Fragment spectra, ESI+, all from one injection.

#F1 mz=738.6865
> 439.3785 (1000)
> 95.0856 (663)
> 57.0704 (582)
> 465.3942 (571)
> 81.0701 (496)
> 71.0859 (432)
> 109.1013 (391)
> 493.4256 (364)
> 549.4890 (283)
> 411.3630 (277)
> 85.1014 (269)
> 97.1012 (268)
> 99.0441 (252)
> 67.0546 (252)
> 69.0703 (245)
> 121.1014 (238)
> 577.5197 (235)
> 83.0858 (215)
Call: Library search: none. Formula: undetermined. Low-mass fragments fit 109.1013 C8H13+, 97.1012 C7H13+, 95.0856 C7H11+, 85.1014 C6H13+, 83.0858 C6H11+, 81.0701 C6H9+, 71.0859 C5H11+, 69.0703 C5H9+, 67.0546 C5H7+, 57.0704 C4H9+. tR 453 s.

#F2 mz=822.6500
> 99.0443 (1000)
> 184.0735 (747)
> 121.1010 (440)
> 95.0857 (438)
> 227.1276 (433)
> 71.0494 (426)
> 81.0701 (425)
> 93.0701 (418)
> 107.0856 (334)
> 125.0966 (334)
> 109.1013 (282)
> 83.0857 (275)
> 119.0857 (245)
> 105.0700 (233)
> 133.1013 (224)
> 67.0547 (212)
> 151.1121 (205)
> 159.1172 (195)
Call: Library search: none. Formula: undetermined. Low-mass fragments fit 159.1172 C12H15+, 151.1121 C10H15O+, 119.0857 C9H11+, 109.1013 C8H13+, 107.0856 C8H11+, 105.0700 C8H9+, 99.0443 C5H7O2+, 95.0857 C7H11+, 93.0701 C7H9+, 83.0857 C6H11+, 81.0701 C6H9+, 71.0494 C4H7O+, 67.0547 C5H7+. tR 454 s.

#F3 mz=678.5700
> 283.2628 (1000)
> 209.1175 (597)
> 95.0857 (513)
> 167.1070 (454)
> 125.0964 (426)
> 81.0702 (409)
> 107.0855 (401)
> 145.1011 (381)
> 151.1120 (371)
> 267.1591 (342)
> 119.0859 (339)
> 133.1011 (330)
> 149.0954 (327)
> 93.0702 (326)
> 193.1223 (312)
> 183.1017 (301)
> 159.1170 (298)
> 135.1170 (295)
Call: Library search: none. Ranked ion formulas (unconfirmed): C41H76NO6+ (100% of fragment height). Low-mass fragments fit 159.1170 C12H15+, 151.1120 C10H15O+, 145.1011 C11H13+, 135.1170 C10H15+, 119.0859 C9H11+, 107.0855 C8H11+, 95.0857 C7H11+, 93.0702 C7H9+, 81.0702 C6H9+. tR 454 s.

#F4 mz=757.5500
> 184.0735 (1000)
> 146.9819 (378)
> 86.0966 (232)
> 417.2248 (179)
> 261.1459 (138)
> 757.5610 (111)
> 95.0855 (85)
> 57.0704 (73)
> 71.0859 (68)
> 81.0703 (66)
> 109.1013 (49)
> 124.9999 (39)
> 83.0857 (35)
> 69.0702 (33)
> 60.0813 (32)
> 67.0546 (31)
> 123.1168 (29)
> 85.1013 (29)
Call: Ion formula probably C41H78N2O8P+. tR 460 s.
Annotated peaks: 57.0704 = C4H9+ | 71.0859 = C5H11+ | 81.0703 = C6H9+ | 86.0966 = C5H12N+ | 95.0855 = C7H11+ | 109.1013 = C8H13+ | 184.0735 = C5H15NO4P+ | 261.1459 = C11H21N2O5+

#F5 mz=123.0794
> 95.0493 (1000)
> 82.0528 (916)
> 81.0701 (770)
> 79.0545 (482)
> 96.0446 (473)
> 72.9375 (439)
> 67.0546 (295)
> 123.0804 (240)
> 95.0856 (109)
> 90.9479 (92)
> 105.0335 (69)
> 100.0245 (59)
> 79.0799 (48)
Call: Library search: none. Formula: undetermined. Neutral losses: CO to 95.0856, C2H4 to 95.0493. Low-mass fragments fit 95.0856 C7H11+, 95.0493 C6H7O+, 81.0701 C6H9+, 79.0545 C6H7+, 67.0546 C5H7+. tR 529 s.

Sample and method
Source: Homo sapiens
Mass spectrometer: Q Exactive
Run details: extract: ethanol-water (9:1); clinical group: healthy; method: C18 positive ESI, Q Exactive; material: vagina
Title: Amerindians UrbanizationGradient
MassIVE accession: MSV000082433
